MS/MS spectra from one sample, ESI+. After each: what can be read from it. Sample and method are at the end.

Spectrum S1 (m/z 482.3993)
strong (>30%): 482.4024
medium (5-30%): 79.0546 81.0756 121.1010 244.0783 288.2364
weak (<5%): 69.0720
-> Fragments with one fitting formula: 121.1010 C9H13+, 79.0546 C6H7+. RT 34.8 min.

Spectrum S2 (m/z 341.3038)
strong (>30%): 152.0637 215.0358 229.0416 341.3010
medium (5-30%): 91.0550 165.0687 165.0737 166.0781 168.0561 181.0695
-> Fragments with one fitting formula: 91.0550 C7H7+. Possible markers: 91.0550 (benzyl or tropylium). RT 35.1 min.

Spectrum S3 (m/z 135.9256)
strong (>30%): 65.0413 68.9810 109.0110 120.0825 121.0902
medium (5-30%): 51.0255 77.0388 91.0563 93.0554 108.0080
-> No annotation. RT 34.9 min.

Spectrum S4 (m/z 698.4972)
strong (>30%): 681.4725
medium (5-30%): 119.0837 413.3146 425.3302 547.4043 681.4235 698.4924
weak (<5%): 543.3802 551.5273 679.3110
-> Ion formula probably C42H68NO7+. Confidence 0.58. RT 34.7 min.
Chance of each structure for C42H64O7 [M+NH4]+: CCCCCCCCCCCCCCCCCC(=O)OCC(O)C1OC(c2ccc(C)c(C)c2)OC2COC(c3ccc(C)c(C)c3)OC21 (0.14); something else (0.86)
Peak assignments: m/z 698.4924 precursor; m/z 681.4725 C42H65O7+ (loss of NH3)

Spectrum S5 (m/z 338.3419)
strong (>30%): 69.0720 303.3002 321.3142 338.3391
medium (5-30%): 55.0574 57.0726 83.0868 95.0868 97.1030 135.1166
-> Fragments with one fitting formula: 135.1166 C10H15+, 95.0868 C7H11+, 83.0868 C6H11+. RT 34.6 min.

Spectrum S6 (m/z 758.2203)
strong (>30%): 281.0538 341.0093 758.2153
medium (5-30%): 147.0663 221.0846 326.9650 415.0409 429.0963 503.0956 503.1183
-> Reads as siloxane background ion. Confidence 0.95. RT 34.8 min.

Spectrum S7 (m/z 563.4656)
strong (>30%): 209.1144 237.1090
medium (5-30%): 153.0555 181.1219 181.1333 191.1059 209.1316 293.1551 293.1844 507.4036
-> Fragments with one fitting formula: 153.0555 C8H9O3+. Tentative formulas, best first: C30H63N2O7+, score 0.10. RT 34.7 min.

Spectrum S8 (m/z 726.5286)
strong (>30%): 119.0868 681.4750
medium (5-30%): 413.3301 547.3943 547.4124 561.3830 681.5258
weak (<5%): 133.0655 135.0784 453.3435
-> Neutral losses: C2H7N to 681.4750. Fragments with one fitting formula: 119.0868 C9H11+. RT 34.8 min.

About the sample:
Source given for the study: vinegar
Instrument: Agilent 5977B,  TripleTOF5600
Sample metadata: material: commercial vinegar
Data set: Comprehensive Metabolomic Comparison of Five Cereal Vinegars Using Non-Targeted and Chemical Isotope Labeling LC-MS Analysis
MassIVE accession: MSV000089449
